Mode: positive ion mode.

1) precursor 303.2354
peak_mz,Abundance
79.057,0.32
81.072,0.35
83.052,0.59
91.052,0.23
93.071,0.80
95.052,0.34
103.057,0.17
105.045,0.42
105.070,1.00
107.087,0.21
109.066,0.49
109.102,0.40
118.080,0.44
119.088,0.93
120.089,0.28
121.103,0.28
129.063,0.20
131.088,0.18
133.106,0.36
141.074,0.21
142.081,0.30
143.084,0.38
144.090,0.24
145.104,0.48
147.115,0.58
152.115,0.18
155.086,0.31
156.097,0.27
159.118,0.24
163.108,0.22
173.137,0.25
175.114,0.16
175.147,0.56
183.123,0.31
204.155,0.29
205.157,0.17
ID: Ion formula probably C20H31O2+. Much of the strong signal is not assigned to this ion. Observed at 3.5 min.

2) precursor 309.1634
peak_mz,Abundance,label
74.932,0.06,
84.045,0.04,C4H6NO+
95.006,0.04,
106.068,0.22,
107.070,0.03,
116.957,0.03,
130.060,0.03,
134.985,0.04,
144.058,0.05,
144.083,0.04,
145.089,0.04,
170.956,0.18,
192.104,0.04,
207.098,0.11,
207.785,0.05,
208.055,0.03,
208.100,0.69,
209.105,0.04,
223.124,1.00,C15H15N2+ (C4H6O2 lost)
224.131,0.18,
224.238,0.04,
229.085,0.03,
248.967,0.08,
275.103,0.03,
287.003,0.03,
294.132,0.03,
305.105,0.02,
309.161,0.93,C19H21N2O2+ (precursor)
ID: Ion formula probably C19H21N2O2+. This scan alone may not settle the call. Observed at 2.2 min.
Ranked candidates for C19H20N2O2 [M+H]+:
  0.10 5-(2-methyl-3-pyridin-3-ylindol-1-yl)pentanoic acid, Cc1c(-c2cccnc2)c2ccccc2n1CCCCC(=O)O
  0.04 Cc1ccc(-c2nc3ccccc3n2C(C)(C)C(=O)O)cc1C
  0.86 not listed

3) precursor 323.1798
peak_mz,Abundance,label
80.054,0.02,
105.048,0.02,
106.064,0.07,C7H8N+
107.072,0.06,
118.069,0.07,
130.070,0.02,
133.072,0.03,
136.111,0.14,C9H14N+
143.015,0.02,
144.080,0.10,C10H10N+
146.061,0.08,C9H8NO+
157.963,0.03,
159.014,0.02,
165.984,0.02,
166.927,0.02,
170.906,0.02,
180.081,0.03,C13H10N+
184.983,0.03,
186.927,0.06,
187.003,0.02,
188.081,0.03,
193.069,0.03,
203.814,0.03,
206.080,0.07,
207.090,0.45,C14H11N2+
208.098,0.48,
209.105,0.09,
210.107,0.03,
218.092,0.04,
219.095,0.04,
223.002,0.04,
223.125,0.68,C15H15N2+
224.127,0.13,
323.176,1.00,C20H23N2O2+ (precursor)
ID: Ion formula probably C20H23N2O2+. Observed at 2.4 min.
Ranked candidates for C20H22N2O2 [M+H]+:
  0.17 Cc1c(-c2cccnc2)c2ccccc2n1CCCCCC(=O)O (in silico)
  0.83 not listed

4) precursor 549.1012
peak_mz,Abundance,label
105.035,0.10,C7H5O+
131.034,0.02,
132.045,0.67,C8H6NO+
133.048,0.05,
160.041,0.07,C9H6NO2+
176.014,0.05,
178.051,0.08,C9H8NO3+
192.013,0.05,
204.013,0.05,
233.038,0.14,
261.033,1.00,
262.038,0.10,
263.030,0.02,
271.062,0.03,
ID: Tentatively Aurantioemestrin, COc1ccc(C(=O)OC2C=COC=C3C=C4C(=O)N(C)C(=S)C(=O)N4C32)cc1Oc1cc(C=O)ccc1O or a related isomer (C27H20N2O9S, [M+H]+). Class: Benzene and substituted derivatives. Observed at 3.3 min.
Ranked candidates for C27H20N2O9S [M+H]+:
  0.40 Aurantioemestrin, COc1ccc(C(=O)OC2C=COC=C3C=C4C(=O)N(C)C(=S)C(=O)N4C32)cc1Oc1cc(C=O)ccc1O
  0.06 COc1ccc(C=O)cc1Oc1cc(C(=O)OC2C=COC=C3C=C4C(=O)N(C)C(=S)C(=O)N4C32)ccc1O (in silico)
  0.54 not listed

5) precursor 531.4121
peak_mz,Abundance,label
70.957,0.04,
71.086,0.29,C5H11+
73.013,0.07,
77.008,0.07,
83.090,0.05,
85.099,0.04,C6H13+
86.990,0.04,
105.001,1.00,C3H5O2S+
106.002,0.16,
106.987,0.05,
109.101,0.03,
111.999,0.07,
113.138,0.07,
123.011,0.02,
129.075,0.05,C7H13S+
167.190,0.08,
169.197,0.17,C12H25+
175.146,0.04,C13H19+
217.137,0.05,
225.245,0.04,
273.188,0.29,
274.194,0.04,
291.204,0.14,
336.807,0.02,
345.215,0.18,
400.298,0.02,
427.212,0.04,
464.115,0.07,
ID: Tentatively CCCCCCCCCCCCOC(=O)CCSCCC(=O)OCCCCCCC(O)CCCCC or a related isomer (C30H58O5S, [M+H]+). This scan alone may not settle the call. Observed at 5.8 min.
Ranked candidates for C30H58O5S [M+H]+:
  0.21 Didodecyl 3,3'-sulphinylbispropionate, CCCCCCCCCCCCOC(=O)CC[S+]([O-])CCC(=O)OCCCCCCCCCCCC
  0.07 CCCCCCCCCCCCOC(=O)CCSCC(O)C(=O)OCCCCCCCCCCCC
  0.03 CCCCCCCCCCCCOC(=O)CCSCCC(=O)OCCCCCCC(O)CCCCC
  0.69 not listed

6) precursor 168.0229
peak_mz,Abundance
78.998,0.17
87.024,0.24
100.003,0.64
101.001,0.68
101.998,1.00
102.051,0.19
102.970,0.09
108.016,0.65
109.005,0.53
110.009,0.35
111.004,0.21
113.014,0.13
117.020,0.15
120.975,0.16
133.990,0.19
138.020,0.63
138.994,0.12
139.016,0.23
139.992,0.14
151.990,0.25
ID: Likely magnesium adduct ion: MgC5H8N2OS+. Observed at 1.1 min.

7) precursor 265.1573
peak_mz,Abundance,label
73.054,0.04,
79.057,0.05,
105.071,1.00,C8H9+
106.075,0.07,
106.989,0.03,
134.976,0.04,
137.031,0.05,
145.087,0.04,C7H13O3+
156.010,0.03,
158.043,0.06,
160.115,0.13,
161.117,0.05,
165.996,0.04,
176.975,0.05,
177.108,0.04,
178.126,0.12,
186.964,0.03,
187.130,0.05,
205.134,0.18,C12H17N2O+ (C2H4O2 lost)
233.130,0.17,C13H17N2O2+ (CH4O lost)
ID: Likely Feruloylputrescine, COc1cc(C=CC(=O)NCCCCN)ccc1O (C14H20N2O3, [M+H]+). This scan alone may not settle the call. Observed at 1.7 min.
Ranked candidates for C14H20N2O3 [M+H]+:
  0.77 Feruloylputrescine, COc1cc(C=CC(=O)NCCCCN)ccc1O
  0.23 not listed

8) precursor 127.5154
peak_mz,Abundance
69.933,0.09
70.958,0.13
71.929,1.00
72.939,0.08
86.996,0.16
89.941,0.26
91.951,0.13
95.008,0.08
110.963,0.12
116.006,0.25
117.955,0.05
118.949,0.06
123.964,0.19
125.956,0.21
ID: Reads as inorganic or metal-containing ion. Observed at 7.9 min.

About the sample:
Acquired on: Maxis II HD Bruker q-TOF
Material: 5,7-dihydroxy-2-[4-hydroxy-3-[(2S,3R,4S,5R)-3,4,5-trihydroxyoxan-2-yl]oxyphenyl]-3-methoxychromen-4-one
Run type: standard
Data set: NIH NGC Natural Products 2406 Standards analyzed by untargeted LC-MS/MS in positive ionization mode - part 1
